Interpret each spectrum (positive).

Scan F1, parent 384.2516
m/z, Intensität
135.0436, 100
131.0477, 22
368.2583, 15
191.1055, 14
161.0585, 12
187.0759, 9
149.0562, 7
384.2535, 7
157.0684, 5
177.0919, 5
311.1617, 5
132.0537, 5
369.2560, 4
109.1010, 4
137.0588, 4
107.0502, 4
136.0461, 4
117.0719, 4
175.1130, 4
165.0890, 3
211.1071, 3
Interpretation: The ion is C24H34NO3+. A better scan would help confirm this. Observed at 10.1 min.
Peak formulas, by exact mass: 109.1010 C8H13+; 135.0436 C8H7O2+; 137.0588 C8H9O2+; 161.0585 C10H9O2+; 187.0759 C12H11O2+; 191.1055 C12H15O2+; 384.2535 precursor

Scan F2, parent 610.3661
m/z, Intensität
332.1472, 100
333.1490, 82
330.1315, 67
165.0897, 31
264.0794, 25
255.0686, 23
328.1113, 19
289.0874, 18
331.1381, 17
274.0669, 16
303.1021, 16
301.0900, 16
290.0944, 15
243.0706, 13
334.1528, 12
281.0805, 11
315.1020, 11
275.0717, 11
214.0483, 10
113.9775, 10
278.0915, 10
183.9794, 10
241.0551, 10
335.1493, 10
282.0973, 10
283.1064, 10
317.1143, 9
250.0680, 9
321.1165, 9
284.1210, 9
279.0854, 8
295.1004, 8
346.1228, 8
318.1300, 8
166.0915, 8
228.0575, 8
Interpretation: Formula candidates: C31H52N3O9+ (93% of fragment height). Observed at 10.0 min.

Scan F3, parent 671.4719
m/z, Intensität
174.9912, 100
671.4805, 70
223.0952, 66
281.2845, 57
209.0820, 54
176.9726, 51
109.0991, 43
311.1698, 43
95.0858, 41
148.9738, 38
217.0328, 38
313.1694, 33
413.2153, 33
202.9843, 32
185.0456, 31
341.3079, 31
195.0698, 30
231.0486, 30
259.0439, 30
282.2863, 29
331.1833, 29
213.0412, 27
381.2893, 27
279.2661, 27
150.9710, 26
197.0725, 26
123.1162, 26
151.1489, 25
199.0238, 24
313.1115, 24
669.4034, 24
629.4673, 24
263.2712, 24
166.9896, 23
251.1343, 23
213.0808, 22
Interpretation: Low-mass fragments fit 123.1162 C9H15+, 95.0858 C7H11+. Observed at 11.5 min.

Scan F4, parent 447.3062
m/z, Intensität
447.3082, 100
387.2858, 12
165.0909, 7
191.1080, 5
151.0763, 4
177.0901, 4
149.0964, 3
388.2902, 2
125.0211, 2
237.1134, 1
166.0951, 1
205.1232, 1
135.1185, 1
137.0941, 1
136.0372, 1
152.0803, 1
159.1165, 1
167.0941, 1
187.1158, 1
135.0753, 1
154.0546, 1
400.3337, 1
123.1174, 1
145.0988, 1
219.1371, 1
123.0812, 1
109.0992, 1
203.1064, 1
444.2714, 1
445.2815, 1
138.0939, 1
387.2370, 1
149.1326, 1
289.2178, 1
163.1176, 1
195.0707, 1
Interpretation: Ion formula probably C25H44NaO5+. This ion alone may not settle the call. Observed at 12.0 min.
Peak formulas, by exact mass: 123.0812 C8H11O+; 123.1174 C9H15+; 125.0211 C4H6NaO3+; 137.0941 C7H14NaO+; 149.0964 C10H13O+; 149.1326 C11H17+; 159.1165 C12H15+; 165.0909 C10H13O2+; 177.0901 C11H13O2+; 203.1064 C13H15O2+; 219.1371 C14H19O2+; 387.2858 C23H40NaO3+ (loss of C2H4O2); 447.3082 precursor

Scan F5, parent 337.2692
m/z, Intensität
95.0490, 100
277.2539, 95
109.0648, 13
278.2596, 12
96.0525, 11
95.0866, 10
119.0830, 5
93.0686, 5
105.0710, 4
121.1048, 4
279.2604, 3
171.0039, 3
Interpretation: The ion is C19H38NaO3+. This ion alone may not settle the call. Observed at 11.1 min.

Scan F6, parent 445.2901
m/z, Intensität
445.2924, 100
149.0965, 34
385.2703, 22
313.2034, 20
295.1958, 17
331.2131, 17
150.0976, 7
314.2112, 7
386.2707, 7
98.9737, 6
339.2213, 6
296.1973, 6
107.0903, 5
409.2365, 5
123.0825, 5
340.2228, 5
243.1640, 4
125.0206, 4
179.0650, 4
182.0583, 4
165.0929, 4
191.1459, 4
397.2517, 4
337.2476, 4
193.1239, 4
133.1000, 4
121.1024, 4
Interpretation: Neutral losses: C2H4O2 to 385.2703. Low-mass fragments fit 149.0965 C10H13O+. Observed at 11.5 min.

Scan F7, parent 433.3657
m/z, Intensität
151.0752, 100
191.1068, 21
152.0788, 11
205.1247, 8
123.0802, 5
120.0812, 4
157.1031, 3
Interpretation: Formula candidates: C28H49O3+ (44% of fragment height). If right, neutral C28H48O3, [M+H]+. Assuming C28H49O3+: assigned ions: 191.1068 C12H15O2+, 151.0752 C9H11O2+, 123.0802 C8H11O+. Observed at 12.8 min.

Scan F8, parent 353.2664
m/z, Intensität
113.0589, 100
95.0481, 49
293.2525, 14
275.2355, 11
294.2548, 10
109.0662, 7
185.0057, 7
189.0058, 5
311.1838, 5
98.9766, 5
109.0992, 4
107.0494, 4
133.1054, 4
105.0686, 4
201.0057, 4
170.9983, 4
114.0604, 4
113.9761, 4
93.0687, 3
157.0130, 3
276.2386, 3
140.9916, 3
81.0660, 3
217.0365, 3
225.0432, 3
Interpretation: The ion is C21H37O4+. A better scan would help confirm this. Observed at 10.3 min.
Peak formulas, by exact mass: 95.0481 C6H7O+; 107.0494 C7H7O+; 113.0589 C6H9O2+; 275.2355 C19H31O+ (loss of C2H6O3)

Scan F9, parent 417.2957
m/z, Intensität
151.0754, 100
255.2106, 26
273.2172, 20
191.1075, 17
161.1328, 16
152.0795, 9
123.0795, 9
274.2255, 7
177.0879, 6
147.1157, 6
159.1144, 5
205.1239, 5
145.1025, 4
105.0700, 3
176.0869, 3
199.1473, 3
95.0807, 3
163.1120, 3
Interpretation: Low-mass fragments fit 161.1328 C12H17+, 151.0754 C9H11O2+. Observed at 12.6 min.

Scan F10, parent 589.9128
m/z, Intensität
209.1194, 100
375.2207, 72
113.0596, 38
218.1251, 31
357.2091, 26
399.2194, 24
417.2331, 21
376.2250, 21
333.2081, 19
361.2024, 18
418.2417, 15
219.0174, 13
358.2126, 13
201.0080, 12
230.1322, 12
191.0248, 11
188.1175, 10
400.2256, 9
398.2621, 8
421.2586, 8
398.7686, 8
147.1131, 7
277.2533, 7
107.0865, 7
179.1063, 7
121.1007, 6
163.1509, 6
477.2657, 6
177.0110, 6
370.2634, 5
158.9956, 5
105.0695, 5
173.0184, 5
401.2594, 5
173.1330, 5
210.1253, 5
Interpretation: Low-mass fragments fit 147.1131 C6H15N2O2+, 121.1007 C9H13+, 113.0596 C6H9O2+, 105.0695 C8H9+. Observed at 10.7 min.

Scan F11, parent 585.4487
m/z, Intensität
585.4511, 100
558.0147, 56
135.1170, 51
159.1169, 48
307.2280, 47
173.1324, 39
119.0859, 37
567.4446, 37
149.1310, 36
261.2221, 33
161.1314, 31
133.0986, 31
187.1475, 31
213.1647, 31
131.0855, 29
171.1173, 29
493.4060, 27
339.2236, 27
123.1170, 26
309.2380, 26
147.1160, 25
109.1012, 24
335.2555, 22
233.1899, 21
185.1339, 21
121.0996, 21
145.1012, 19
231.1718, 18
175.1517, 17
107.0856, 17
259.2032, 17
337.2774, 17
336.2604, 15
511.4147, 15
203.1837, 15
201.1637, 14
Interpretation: The ion is C37H61O5+. A better scan would help confirm this. Observed at 11.9 min.

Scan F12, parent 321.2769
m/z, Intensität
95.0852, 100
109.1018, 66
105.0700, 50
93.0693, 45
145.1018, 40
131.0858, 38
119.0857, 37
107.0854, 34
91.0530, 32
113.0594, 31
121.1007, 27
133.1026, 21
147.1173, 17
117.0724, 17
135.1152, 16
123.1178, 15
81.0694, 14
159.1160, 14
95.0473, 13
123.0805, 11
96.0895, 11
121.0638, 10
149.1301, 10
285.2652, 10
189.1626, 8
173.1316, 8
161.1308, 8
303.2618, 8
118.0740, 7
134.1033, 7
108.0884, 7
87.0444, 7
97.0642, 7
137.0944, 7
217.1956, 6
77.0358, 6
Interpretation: Likely formula C21H36O2 ([M+H]+, ion C21H37O2+). Observed at 11.2 min.
Peak formulas, by exact mass: 81.0694 C6H9+; 87.0444 C4H7O2+; 93.0693 C7H9+; 95.0852 C7H11+; 97.0642 C6H9O+; 105.0700 C8H9+; 107.0854 C8H11+; 109.1018 C8H13+; 113.0594 C6H9O2+; 119.0857 C9H11+; 121.0638 C8H9O+; 121.1007 C9H13+; 123.0805 C8H11O+; 131.0858 C10H11+; 145.1018 C11H13+; 147.1173 C11H15+; 159.1160 C12H15+; 173.1316 C13H17+; 189.1626 C14H21+; 217.1956 C16H25+
Structure candidates for C21H36O2 [M+H]+, most likely first: pregnanediol, CC(O)C1CCC2C3CCC4CC(O)CCC4(C)C3CCC12C 0.10; bolasterone m, CC1CC2CC(O)CCC2(C)C2CCC3(C)C(CCC3(C)O)C12 0.06; CC12CCCC(CO)C1CCC1C2CCC2(C)C1CCC2(C)O 0.04; not listed 0.80

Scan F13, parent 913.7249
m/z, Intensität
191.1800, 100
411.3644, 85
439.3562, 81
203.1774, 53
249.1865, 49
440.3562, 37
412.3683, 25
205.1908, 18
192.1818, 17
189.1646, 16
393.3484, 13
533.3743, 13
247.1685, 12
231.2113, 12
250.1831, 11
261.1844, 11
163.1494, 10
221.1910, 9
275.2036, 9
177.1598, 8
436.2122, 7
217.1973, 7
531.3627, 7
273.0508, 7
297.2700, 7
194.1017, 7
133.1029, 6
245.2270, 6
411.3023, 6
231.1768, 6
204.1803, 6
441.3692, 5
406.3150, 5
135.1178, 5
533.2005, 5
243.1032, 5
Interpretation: Ion formula probably C60H97O6+. This ion alone may not settle the call. Observed at 10.8 min.

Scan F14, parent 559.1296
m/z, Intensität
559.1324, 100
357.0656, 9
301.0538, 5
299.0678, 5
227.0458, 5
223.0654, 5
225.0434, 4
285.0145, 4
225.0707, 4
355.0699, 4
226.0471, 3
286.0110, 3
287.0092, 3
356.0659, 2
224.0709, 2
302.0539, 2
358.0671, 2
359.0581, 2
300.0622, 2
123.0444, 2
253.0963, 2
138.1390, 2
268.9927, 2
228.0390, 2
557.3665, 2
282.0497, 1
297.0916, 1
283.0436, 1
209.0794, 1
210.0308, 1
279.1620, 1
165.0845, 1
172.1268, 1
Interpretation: Likely siloxane background ion. A better scan would help confirm this. Observed at 12.2 min.

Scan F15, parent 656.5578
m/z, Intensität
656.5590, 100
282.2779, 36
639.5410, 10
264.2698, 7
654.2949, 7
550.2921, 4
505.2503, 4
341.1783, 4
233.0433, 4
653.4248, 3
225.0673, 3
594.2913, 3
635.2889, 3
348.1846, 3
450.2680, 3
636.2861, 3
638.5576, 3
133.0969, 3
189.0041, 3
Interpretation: Ion formula probably C42H74NO4+. Observed at 13.2 min.
Peak formulas, by exact mass: 282.2779 C18H36NO+; 656.5590 precursor

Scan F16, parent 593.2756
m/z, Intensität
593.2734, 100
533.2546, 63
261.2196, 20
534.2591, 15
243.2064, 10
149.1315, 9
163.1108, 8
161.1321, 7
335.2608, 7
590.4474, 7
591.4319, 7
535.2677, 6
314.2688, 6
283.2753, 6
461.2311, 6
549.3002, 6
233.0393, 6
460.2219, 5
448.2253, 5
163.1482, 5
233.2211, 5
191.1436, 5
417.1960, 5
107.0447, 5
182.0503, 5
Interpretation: Low-mass fragments fit 163.1482 C12H19+, 161.1321 C12H17+. Observed at 12.4 min.

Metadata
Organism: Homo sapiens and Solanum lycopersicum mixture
Mass spectrometer: maXis
Preparation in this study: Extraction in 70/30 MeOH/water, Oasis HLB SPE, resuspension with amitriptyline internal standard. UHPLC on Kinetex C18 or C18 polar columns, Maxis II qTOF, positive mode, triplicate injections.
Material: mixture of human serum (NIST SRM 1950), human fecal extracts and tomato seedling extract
Extract: 70/30 methanol/water, SPE Oasis HLB
Serum percent: 0
Study: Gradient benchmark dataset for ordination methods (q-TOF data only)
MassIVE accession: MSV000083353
